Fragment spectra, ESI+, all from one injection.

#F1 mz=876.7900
859.7378	13
605.6272	6	C41H81O2+
603.5460	40
579.5494	3
578.4534	3
577.5387	100
575.4906	4
Tentative composition C55H106NO6+. This scan alone may not settle the call. Estimated probability 0.68. Eluted at 5065 s.

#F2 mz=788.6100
771.6322	3
770.7008	5
745.6707	3
729.5306	5
647.6280	6
603.6359	19	C42H83O+
524.3529	2
506.3748	3
185.0363	8
183.9937	100
A weak lead: PC 36:1, C44H86NO8P, [M+H]+. This scan alone may not settle the call. Estimated probability 0.62. Eluted at 5006 s.

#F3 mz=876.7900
859.8999	15
605.6152	6	C41H81O2+
603.5460	43
579.5682	3
577.5172	100	C37H69O4+
575.4803	5
Tentative composition C55H106NO6+. This scan alone may not settle the call. Estimated probability 0.72. Eluted at 4998 s.

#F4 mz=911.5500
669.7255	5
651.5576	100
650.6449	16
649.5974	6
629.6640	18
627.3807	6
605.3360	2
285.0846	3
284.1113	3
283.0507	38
Likely the lipid PI 38:3 (C47H85O13P, [M+Na]+). This scan alone may not settle the call. Estimated probability 0.80. Eluted at 5000 s.

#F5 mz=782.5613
765.5432	2
724.4846	17	C38H72NNaO8P+ (C4H10 lost)
723.4924	100	C39H73NaO8P+ (C3H9N lost)
599.5110	18
537.5958	4
523.5258	7	C38H67+
509.5550	7
183.9743	9
Tentative composition C42H82NNaO8P+. Estimated probability 0.53. Eluted at 4968 s.

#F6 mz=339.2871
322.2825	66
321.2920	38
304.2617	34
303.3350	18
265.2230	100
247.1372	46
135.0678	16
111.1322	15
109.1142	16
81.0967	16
Tentative composition C21H39O3+. This scan alone may not settle the call. Much of the strong signal is not assigned to this ion. Eluted at 4866 s.

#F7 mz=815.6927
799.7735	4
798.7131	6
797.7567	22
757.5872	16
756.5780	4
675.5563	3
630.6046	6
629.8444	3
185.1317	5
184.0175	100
Tentative composition C47H96N2O6P+. Eluted at 4946 s.

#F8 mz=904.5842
887.8475	36
845.7468	5
819.5551	19
782.6545	7
768.7884	12
631.5978	15
605.5649	100
604.5931	17
603.5699	44	C40H75O3+
577.6168	28
Tentative composition C47H87NO13P+. Estimated probability 0.58. Eluted at 4886 s.

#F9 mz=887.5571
870.8454	2
869.9216	3
645.6172	2
627.5613	100
605.5747	33
603.4583	4	C37H63O6+
589.0170	3
343.1593	3
283.9669	3
282.9765	59
Likely the lipid PI 38:4 (C47H83O13P, [M+H]+). This scan alone may not settle the call. Estimated probability 0.73. Eluted at 4899 s.

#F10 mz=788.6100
771.7639	3
770.6036	4	C44H85NO7P+ (H2O lost)
745.4772	2
729.6111	4	C43H86O6P+ (CHNO2 lost)
648.7167	2
647.6124	6	C39H84O4P+
603.5969	21
185.0304	6
183.9979	100	C3H7NO6P+
A weak lead: PC 36:1, C44H86NO8P, [M+H]+. This scan alone may not settle the call. Estimated probability 0.65. Eluted at 4941 s.

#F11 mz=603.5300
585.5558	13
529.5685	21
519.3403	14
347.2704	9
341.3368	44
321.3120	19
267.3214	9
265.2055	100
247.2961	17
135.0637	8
Composition C39H71O4+; not identified further. This scan alone may not settle the call. Eluted at 4900 s.

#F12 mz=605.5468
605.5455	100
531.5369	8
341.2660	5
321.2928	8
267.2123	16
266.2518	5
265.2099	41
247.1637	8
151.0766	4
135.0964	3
Tentative composition C39H73O4+. This scan alone may not settle the call. Eluted at 5003 s.

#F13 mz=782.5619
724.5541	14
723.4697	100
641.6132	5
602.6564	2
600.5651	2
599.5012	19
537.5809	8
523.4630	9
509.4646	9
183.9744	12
Tentative composition C44H81NO8P+. This scan alone may not settle the call. Much of the strong signal is not assigned to this ion. Eluted at 5074 s.

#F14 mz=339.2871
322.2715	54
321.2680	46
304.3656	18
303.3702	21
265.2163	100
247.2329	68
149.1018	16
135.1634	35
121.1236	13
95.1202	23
Composition C21H39O3+; not identified further. This scan alone may not settle the call. Much of the strong signal is not assigned to this ion. Eluted at 4931 s.

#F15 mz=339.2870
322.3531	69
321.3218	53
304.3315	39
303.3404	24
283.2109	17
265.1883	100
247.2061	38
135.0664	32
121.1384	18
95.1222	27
Tentative composition C21H39O3+. This scan alone may not settle the call. Much of the strong signal is not assigned to this ion. Eluted at 5060 s.

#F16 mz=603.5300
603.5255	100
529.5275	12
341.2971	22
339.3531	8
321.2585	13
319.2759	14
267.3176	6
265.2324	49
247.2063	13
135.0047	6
Composition C39H71O4+; not identified further. This scan alone may not settle the call. Eluted at 4966 s.

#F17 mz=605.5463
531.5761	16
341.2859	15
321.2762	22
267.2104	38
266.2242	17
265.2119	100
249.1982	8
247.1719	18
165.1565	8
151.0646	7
Composition C39H73O4+; not identified further. This scan alone may not settle the call. Eluted at 5067 s.

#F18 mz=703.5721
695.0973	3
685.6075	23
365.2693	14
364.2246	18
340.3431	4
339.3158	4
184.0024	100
Ranked ion formulas (unconfirmed): C39H80N2O6P+ 0.16. Eluted at 4997 s.

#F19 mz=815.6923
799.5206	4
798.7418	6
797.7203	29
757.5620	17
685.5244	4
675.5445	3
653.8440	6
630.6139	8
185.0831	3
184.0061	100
Tentative composition C47H96N2O6P+. This scan alone may not settle the call. Eluted at 4882 s.

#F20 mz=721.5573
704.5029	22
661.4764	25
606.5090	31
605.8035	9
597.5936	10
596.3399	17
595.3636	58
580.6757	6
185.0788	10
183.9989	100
Tentative composition C42H78N2O5P+. This scan alone may not settle the call. Much of the strong signal is not assigned to this ion. Eluted at 5028 s.

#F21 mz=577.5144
559.5367	9
503.5688	17
321.3125	30	C22H41O+
313.2915	9
266.1288	9
265.1954	100	C20H25+
247.2074	25	C17H27O+
239.1832	58
237.2806	11
135.0585	11
C37H69O4+; most likely C37H70O5 as [M+H-H2O]+. No structure assigned. This scan alone may not settle the call. Estimated probability 0.86. Eluted at 4920 s.

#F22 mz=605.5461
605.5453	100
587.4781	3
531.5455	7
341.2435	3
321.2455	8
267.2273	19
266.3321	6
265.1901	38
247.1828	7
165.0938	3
Composition C39H73O4+; not identified further. This scan alone may not settle the call. Eluted at 4874 s.

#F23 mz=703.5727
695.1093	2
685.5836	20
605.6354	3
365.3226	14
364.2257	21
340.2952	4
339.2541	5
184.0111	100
Ranked ion formulas (unconfirmed): C39H80N2O6P+ 0.09. Eluted at 4932 s.

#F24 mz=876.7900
859.7490	14
605.5923	4
603.5550	46	C36H75O6+
579.5300	3
577.5461	100
575.4901	5
549.5834	2
Tentative composition C55H106NO6+. This scan alone may not settle the call. Estimated probability 0.57. Eluted at 4893 s.

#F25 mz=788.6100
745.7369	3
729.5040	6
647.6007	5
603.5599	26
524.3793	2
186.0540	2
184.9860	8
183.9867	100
Tentative composition C44H87NO8P+. This scan alone may not settle the call. Eluted at 4877 s.

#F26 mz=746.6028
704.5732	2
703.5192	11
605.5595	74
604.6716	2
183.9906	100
Ranked ion formulas (unconfirmed): C42H85NO7P+ 0.40. Eluted at 4940 s.

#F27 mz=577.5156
569.0261	14
503.4843	24	C34H63O2+ (C3H6O2 lost)
321.2704	33
313.2023	11
265.1924	100	C20H25+
247.1888	29	C13H27O4+
239.2031	46
237.2818	9
137.1385	7
135.0460	9
Tentative composition C37H69O4+. Estimated probability 0.58. Eluted at 4985 s.

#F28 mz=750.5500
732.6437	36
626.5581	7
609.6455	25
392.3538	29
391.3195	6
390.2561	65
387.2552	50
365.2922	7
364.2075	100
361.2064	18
Ranked ion formulas (unconfirmed): C43H76NO9+ 0.11. Eluted at 5054 s.

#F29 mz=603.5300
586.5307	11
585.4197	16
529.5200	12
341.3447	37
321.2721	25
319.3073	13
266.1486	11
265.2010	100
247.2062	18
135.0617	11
Composition C39H71O4+; not identified further. This scan alone may not settle the call. Eluted at 5029 s.

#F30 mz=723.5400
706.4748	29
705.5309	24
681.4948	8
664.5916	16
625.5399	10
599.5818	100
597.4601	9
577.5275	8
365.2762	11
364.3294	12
Ranked ion formulas (unconfirmed): C41H76N2O6P+ 0.10. Precursor loses H2O to 705.5309. Eluted at 4880 s.

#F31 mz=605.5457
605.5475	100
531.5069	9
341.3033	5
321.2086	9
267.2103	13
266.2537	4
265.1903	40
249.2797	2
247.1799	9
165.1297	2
Composition C39H73O4+; not identified further. This scan alone may not settle the call. Eluted at 4938 s.

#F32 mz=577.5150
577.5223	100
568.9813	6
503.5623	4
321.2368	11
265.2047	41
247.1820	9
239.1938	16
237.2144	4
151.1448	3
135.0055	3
Tentative composition C37H69O4+. This scan alone may not settle the call. Eluted at 5049 s.

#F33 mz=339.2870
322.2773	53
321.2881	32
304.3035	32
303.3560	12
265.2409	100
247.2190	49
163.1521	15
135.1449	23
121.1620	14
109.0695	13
Tentative composition C21H39O3+. This scan alone may not settle the call. Much of the strong signal is not assigned to this ion. Eluted at 4995 s.

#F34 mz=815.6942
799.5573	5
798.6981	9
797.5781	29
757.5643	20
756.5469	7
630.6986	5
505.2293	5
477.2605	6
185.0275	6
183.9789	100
Tentative composition C47H96N2O6P+. This scan alone may not settle the call. Eluted at 5009 s.

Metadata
Species: Homo sapiens
Instrument: LTQ Orbitrap Velos
Preparation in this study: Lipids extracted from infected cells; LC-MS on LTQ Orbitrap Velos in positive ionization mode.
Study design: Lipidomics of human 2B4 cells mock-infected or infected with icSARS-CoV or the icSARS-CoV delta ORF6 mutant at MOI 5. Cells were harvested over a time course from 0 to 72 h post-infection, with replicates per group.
Sample: treatment: icSARS-CoV delta ORF6 mutant infection; strain: 2B4; method: lipidomics, positive ionization, LTQ Orbitrap Velos; time: 72 h post-infection; dose: MOI 5; material: cells
Data set: Lipidomics charactarization of SARS infected 2B4 cells positive ionization
